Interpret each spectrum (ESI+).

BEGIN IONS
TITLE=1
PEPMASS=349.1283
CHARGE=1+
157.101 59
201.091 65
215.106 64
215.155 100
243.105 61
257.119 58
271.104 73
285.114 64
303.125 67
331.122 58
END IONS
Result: Likely formula C18H20O7 ([M+H]+, ion C18H21O7+). A better scan would help confirm this. Retention time: 217 s.
Peaks:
- m/z 157.101 C12H13+ (C6H8O7 lost)
- m/z 201.091 C13H13O2+ (C5H8O5 lost)
- m/z 257.119 C16H17O3+ (C2H4O4 lost)

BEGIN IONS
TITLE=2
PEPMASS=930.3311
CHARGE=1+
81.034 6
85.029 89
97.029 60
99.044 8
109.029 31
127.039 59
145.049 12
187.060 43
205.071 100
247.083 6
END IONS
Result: Likely formula C34H56O28 ([M+NH4]+, ion C34H60NO28+). Retention time: 49 s.
Peaks:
- m/z 81.034 C5H5O+
- m/z 85.029 C4H5O2+
- m/z 97.029 C5H5O2+
- m/z 99.044 C5H7O2+
- m/z 109.029 C6H5O2+
- m/z 127.039 C6H7O3+
- m/z 145.049 C6H9O4+
- m/z 187.060 C8H11O5+
- m/z 205.071 C8H13O6+
- m/z 247.083 C10H15O7+

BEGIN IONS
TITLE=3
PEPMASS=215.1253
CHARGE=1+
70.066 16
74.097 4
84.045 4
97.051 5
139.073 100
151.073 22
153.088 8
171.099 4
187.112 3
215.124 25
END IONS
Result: [M+H]+ of C7H14N6O2; a weak lead is 2-N,4-N-bis(methoxymethyl)-1,3,5-triazine-2,4,6-triamine, COCNc1nc(N)nc(NCOC)n1 or something close to it. Retention time: 59 s.
Peaks:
- m/z 70.066 C4H8N+ (C3H7N5O2 lost)
- m/z 74.097 C4H12N+ (C3H3N5O2 lost)
- m/z 215.124 C7H15N6O2+ (precursor)
Ranked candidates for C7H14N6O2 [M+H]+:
- 0.30 2-N,2-N-bis(methoxymethyl)-1,3,5-triazine-2,4,6-triamine, COCN(COC)c1nc(N)nc(N)n1
- 0.30 2-N,4-N-bis(methoxymethyl)-1,3,5-triazine-2,4,6-triamine, COCNc1nc(N)nc(NCOC)n1
- 0.40 none of these

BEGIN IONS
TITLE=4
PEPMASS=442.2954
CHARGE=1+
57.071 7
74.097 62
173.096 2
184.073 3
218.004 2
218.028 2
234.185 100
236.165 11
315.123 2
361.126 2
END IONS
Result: Ion formula probably C27H40NO4+. Retention time: 263 s.
Peaks:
- m/z 57.071 C4H9+
- m/z 74.097 C4H12N+
- m/z 234.185 C15H24NO+
- m/z 236.165 C14H22NO2+

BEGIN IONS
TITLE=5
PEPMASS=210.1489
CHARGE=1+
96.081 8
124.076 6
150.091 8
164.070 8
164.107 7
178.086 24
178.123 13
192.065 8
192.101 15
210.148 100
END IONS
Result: Likely formula C12H19NO2 ([M+H]+, ion C12H20NO2+). Retention time: 102 s.

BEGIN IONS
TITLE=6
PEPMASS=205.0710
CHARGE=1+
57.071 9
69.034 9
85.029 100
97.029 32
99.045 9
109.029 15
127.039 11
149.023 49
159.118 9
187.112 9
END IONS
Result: Ion formula probably C8H13O6+. The call may need more than this one scan. Retention time: 50 s.
Peaks:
- m/z 57.071 C4H9+ (C4H4O6 lost)
- m/z 69.034 C4H5O+ (C4H8O5 lost)
- m/z 85.029 C4H5O2+ (C4H8O4 lost)
- m/z 97.029 C5H5O2+ (C3H8O4 lost)
- m/z 99.045 C5H7O2+ (C3H6O4 lost)
- m/z 109.029 C6H5O2+ (C2H8O4 lost)
- m/z 127.039 C6H7O3+ (C2H6O3 lost)

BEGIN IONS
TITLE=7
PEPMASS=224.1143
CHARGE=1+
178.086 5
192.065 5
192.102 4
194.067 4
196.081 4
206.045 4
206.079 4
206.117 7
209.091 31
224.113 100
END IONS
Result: No confident match or formula. Retention time: 130 s.

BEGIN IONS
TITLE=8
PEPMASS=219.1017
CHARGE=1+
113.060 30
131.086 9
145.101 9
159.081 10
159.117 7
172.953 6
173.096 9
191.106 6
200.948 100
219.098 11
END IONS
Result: Ion formula C13H15O3+; adduct and structure open. Some main peaks are unassigned, so the spectrum may be mixed. Retention time: 227 s.

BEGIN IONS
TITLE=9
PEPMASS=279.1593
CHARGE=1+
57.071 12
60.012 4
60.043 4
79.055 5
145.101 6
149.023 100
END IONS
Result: [M+H]+ of C16H22O4; a weak lead is Dibutyl phthalate, CCCCOC(=O)c1ccccc1C(=O)OCCCC or something close to it. Likely class: Benzene and substituted derivatives. Retention time: 44 s.
Peaks:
- m/z 57.071 C4H9+
- m/z 79.055 C6H7+
- m/z 145.101 C11H13+ (C5H10O4 lost)
- m/z 149.023 C8H5O3+ (C8H18O lost)
Ranked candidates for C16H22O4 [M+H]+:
- 0.52 Dibutyl phthalate, CCCCOC(=O)c1ccccc1C(=O)OCCCC
- 0.10 Diisobutyl phthalate, CC(C)COC(=O)c1ccccc1C(=O)OCC(C)C
- 0.03 MEHP, CCCCC(CC)COC(=O)c1ccccc1C(=O)O
- 0.35 none of these

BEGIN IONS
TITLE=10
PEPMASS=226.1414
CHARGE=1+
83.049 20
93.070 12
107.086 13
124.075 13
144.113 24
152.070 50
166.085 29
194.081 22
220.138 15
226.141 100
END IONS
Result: No annotation. Retention time: 242 s.

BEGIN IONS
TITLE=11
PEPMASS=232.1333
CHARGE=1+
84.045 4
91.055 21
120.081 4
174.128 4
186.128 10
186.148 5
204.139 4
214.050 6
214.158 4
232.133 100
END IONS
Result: Likely formula C14H17NO2 ([M+H]+, ion C14H18NO2+). Retention time: 121 s.
Peaks:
- m/z 84.045 C4H6NO+ (C10H12O lost)
- m/z 91.055 C7H7+ (C7H11NO2 lost)
- m/z 120.081 C8H10N+ (C6H8O2 lost)
- m/z 174.128 C12H16N+ (C2H2O2 lost)
- m/z 186.128 C13H16N+ (CH2O2 lost)
- m/z 204.139 C13H18NO+ (CO lost)
- m/z 232.133 C14H18NO2+ (precursor)

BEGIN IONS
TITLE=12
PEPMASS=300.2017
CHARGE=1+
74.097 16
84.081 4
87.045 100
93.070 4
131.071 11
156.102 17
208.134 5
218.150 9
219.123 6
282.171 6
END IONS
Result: By mass alone: 87.045 C4H7O2+, 74.097 C4H12N+. Retention time: 173 s.

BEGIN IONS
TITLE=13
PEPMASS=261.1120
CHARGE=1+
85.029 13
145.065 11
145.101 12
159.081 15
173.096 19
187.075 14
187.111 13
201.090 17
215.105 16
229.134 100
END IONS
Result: Ion formula C15H17O4+; adduct and structure open. Retention time: 187 s.

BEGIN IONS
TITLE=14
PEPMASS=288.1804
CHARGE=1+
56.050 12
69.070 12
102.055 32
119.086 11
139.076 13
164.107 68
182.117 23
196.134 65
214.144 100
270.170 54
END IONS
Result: Likely formula C14H25NO5 ([M+H]+, ion C14H26NO5+). Retention time: 148 s.
Peaks:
- m/z 56.050 C3H6N+
- m/z 69.070 C5H9+
- m/z 102.055 C4H8NO2+ (C10H18O3 lost)
- m/z 119.086 C9H11+ (C5H15NO5 lost)
- m/z 139.076 C8H11O2+ (C6H15NO3 lost)
- m/z 182.117 C10H16NO2+ (C4H10O3 lost)
- m/z 196.134 C11H18NO2+ (C3H8O3 lost)
- m/z 214.144 C11H20NO3+ (C3H6O2 lost)
- m/z 270.170 C14H24NO4+ (H2O lost)

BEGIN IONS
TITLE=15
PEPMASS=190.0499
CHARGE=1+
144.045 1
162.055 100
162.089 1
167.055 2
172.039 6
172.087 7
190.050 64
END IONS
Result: [M+H]+ of C10H7NO3; best candidate, uncertain: Kynurenic acid, O=C(O)c1cc(=O)c2ccccc2[nH]1. Retention time: 154 s.
Peaks:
- m/z 162.055 C9H8NO2+ (CO lost)
- m/z 172.039 C10H6NO2+ (H2O lost)
- m/z 190.050 C10H8NO3+ (precursor)
Ranked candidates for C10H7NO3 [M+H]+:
- 0.52 Kynurenic acid, O=C(O)c1cc(=O)c2ccccc2[nH]1
- 0.09 8-hydroxy-2-quinolinecarboxylic acid, O=C(O)c1ccc2cccc(O)c2n1
- 0.39 none of these

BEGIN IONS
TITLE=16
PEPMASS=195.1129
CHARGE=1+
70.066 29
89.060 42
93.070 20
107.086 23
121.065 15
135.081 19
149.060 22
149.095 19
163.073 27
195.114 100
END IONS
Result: Likely formula C10H14N2O2 ([M+H]+, ion C10H15N2O2+). Retention time: 108 s.
Peaks:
- m/z 70.066 C4H8N+ (C6H7NO2 lost)
- m/z 93.070 C7H9+ (C3H6N2O2 lost)
- m/z 107.086 C8H11+ (C2H4N2O2 lost)
- m/z 121.065 C8H9O+ (C2H6N2O lost)
- m/z 135.081 C9H11O+ (CH4N2O lost)
- m/z 149.060 C9H9O2+ (CH6N2 lost)
- m/z 195.114 C10H15N2O2+ (precursor)

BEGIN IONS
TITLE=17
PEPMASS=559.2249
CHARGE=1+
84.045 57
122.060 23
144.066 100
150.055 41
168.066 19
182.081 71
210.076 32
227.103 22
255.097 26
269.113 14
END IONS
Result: Likely formula C23H34N4O12 ([M+H]+, ion C23H35N4O12+). Retention time: 167 s.
Peaks:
- m/z 84.045 C4H6NO+
- m/z 122.060 C7H8NO+
- m/z 144.066 C6H10NO3+
- m/z 150.055 C8H8NO2+
- m/z 168.066 C8H10NO3+
- m/z 182.081 C9H12NO3+
- m/z 210.076 C10H12NO4+
- m/z 227.103 C10H15N2O4+
- m/z 269.113 C12H17N2O5+

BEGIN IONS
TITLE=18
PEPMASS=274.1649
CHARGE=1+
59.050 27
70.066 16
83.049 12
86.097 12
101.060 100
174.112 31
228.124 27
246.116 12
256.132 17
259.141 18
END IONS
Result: Likely formula C13H23NO5 ([M+H]+, ion C13H24NO5+). Retention time: 78 s.
Peaks:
- m/z 59.050 C3H7O+
- m/z 70.066 C4H8N+
- m/z 83.049 C5H7O+ (C8H17NO4 lost)
- m/z 86.097 C5H12N+ (C8H12O5 lost)
- m/z 101.060 C5H9O2+ (C8H15NO3 lost)
- m/z 174.112 C8H16NO3+ (C5H8O2 lost)
- m/z 228.124 C11H18NO4+ (C2H6O lost)
- m/z 256.132 C13H20O5+•

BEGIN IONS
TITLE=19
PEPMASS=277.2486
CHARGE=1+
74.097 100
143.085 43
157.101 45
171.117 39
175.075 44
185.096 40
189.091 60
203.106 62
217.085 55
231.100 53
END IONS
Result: By mass alone: 74.097 C4H12N+. Retention time: 241 s.

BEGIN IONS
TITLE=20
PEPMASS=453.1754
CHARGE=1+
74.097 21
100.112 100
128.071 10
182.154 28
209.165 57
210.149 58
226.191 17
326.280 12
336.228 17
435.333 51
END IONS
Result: By mass alone: 128.071 C6H10NO2+, 100.112 C6H14N+, 74.097 C4H12N+. Retention time: 242 s.

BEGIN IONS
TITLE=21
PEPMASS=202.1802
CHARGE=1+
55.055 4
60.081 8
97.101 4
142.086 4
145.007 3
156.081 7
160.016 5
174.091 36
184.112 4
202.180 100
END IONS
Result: Likely formula C11H23NO2 ([M+H]+, ion C11H24NO2+). Retention time: 146 s.

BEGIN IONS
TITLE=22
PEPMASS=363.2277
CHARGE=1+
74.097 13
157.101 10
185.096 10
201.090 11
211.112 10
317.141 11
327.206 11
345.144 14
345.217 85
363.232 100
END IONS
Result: Precursor loses H2O to 345.217. Tentative formulas, best first: C20H31N2O4+ (score 0.93, explains 23%). If right, neutral C20H30N2O4, [M+H]+. Under C20H31N2O4+: fragments: 345.217 C20H29N2O3+, 185.096 C13H13O+, 157.101 C12H13+, 74.097 C4H12N+. Retention time: 197 s.

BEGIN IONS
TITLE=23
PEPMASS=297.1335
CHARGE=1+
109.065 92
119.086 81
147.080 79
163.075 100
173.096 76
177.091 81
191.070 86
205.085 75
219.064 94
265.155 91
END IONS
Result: Ion formula C15H21O6+; adduct and structure open. Retention time: 163 s.
Peaks:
- m/z 109.065 C7H9O+ (C8H12O5 lost)
- m/z 119.086 C9H11+ (C6H10O6 lost)
- m/z 147.080 C10H11O+ (C5H10O5 lost)
- m/z 173.096 C12H13O+ (C3H8O5 lost)
- m/z 177.091 C11H13O2+ (C4H8O4 lost)
- m/z 191.070 C11H11O3+ (C4H10O3 lost)

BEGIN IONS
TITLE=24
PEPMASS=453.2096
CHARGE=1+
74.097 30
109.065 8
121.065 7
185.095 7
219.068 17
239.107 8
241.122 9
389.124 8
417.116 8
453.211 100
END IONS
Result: Ion formula probably C18H38KO10+. This ion alone may not settle the call. Retention time: 187 s.

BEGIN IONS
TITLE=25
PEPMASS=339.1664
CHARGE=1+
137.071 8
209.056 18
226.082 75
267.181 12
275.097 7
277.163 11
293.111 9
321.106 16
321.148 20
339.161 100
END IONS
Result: By mass alone: 137.071 C7H9N2O+. Tentative formulas, best first: C15H23N4O5+ (score 0.18, explains 53%). Retention time: 111 s.

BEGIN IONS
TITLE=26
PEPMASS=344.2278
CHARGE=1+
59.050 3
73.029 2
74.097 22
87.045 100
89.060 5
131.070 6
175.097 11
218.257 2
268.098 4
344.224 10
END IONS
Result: Ion formula probably C14H34NO8+. Retention time: 194 s.
Peaks:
- m/z 87.045 C4H7O2+
- m/z 89.060 C4H9O2+
- m/z 131.070 C6H11O3+
- m/z 175.097 C8H15O4+ (C6H19NO4 lost)

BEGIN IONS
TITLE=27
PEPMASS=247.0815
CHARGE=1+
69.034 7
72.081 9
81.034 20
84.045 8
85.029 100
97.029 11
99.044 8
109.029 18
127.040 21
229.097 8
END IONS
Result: Likely formula C10H14O7 ([M+H]+, ion C10H15O7+). Retention time: 59 s.
Peaks:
- m/z 69.034 C4H5O+ (C6H10O6 lost)
- m/z 81.034 C5H5O+ (C5H10O6 lost)
- m/z 85.029 C4H5O2+ (C6H10O5 lost)
- m/z 97.029 C5H5O2+ (C5H10O5 lost)
- m/z 99.044 C5H7O2+ (C5H8O5 lost)
- m/z 109.029 C6H5O2+ (C4H10O5 lost)
- m/z 127.040 C6H7O3+ (C4H8O4 lost)
Ranked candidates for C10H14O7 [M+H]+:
- 0.14 CC(=O)OC1CC2OC1(O)C(OC(C)=O)C2O
- 0.13 CC(=O)OC1C(O)C2OC1C(OC(C)=O)C2O
- 0.12 CC(=O)OC1C(O)C2OC1C(O)C2OC(C)=O
- 0.61 none of these

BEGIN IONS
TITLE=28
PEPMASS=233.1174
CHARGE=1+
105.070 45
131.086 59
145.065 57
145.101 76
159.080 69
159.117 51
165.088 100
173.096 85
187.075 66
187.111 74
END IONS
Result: Precursor loses CH2O2 to 187.111, C2H4O2 to 173.096, C2H2O3 to 159.117. By mass alone: 159.117 C12H15+, 159.080 C11H11O+, 145.101 C11H13+, 145.065 C10H9O+, 131.086 C10H11+, 105.070 C8H9+. Retention time: 182 s.

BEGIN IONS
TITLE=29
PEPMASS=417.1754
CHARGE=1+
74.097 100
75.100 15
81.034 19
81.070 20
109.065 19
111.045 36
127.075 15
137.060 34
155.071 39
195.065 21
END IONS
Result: Ion formula probably C19H29O10+. Retention time: 209 s.
Peaks:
- m/z 81.034 C5H5O+
- m/z 81.070 C6H9+
- m/z 109.065 C7H9O+
- m/z 111.045 C6H7O2+
- m/z 127.075 C7H11O2+
- m/z 137.060 C8H9O2+
- m/z 155.071 C8H11O3+
- m/z 195.065 C10H11O4+

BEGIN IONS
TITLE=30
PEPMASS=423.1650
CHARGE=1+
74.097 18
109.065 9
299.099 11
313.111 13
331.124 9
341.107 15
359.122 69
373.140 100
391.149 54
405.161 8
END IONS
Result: Ion formula probably C21H27O9+. The call may need more than this one scan. Some main peaks are unassigned, so the spectrum may be mixed. Retention time: 216 s.

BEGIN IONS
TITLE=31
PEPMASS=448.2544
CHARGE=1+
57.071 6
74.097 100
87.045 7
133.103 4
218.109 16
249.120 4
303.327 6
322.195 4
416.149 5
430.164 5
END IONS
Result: By mass alone: 87.045 C4H7O2+, 74.097 C4H12N+. Retention time: 166 s.

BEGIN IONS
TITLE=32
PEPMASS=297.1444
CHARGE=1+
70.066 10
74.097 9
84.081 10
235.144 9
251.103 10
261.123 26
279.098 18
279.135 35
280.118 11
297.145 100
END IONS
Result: Likely formula C14H20N2O5 ([M+H]+, ion C14H21N2O5+). Retention time: 90 s.
Peaks:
- m/z 70.066 C4H8N+
- m/z 74.097 C4H12N+
- m/z 84.081 C5H10N+
- m/z 251.103 C12H15N2O4+ (C2H6O lost)
- m/z 279.135 C14H19N2O4+ (H2O lost)
- m/z 280.118 C14H18NO5+ (NH3 lost)
- m/z 297.145 C14H21N2O5+ (precursor)

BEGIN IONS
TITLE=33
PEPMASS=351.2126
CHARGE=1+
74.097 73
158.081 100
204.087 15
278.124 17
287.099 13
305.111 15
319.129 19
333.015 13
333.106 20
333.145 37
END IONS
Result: By mass alone: 158.081 C7H12NO3+, 74.097 C4H12N+. Retention time: 111 s.

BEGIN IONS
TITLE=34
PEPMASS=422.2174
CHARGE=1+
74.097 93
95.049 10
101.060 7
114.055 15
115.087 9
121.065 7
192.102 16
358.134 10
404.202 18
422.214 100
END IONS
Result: By mass alone: 121.065 C8H9O+, 115.087 C5H11N2O+, 114.055 C5H8NO2+, 101.060 C5H9O2+, 95.049 C6H7O+, 74.097 C4H12N+. Retention time: 183 s.

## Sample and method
Source given for the study: environmental samples
Instrument: Q Exactive HF
Study design: Non-targeted LC-MS/MS of dissolved organic matter from kelp forest seawater (solid phase extracts) and of algal extracts from two sites. Water was sampled at benthos and mid-water positions along a series of numbered positions.
Preparation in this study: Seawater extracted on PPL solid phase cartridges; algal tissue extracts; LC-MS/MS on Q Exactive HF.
This injection: extract: PPL solid phase extraction; setting: kelp forest site 1; water position: Benthos; material: seawater dissolved organic matter
Dataset: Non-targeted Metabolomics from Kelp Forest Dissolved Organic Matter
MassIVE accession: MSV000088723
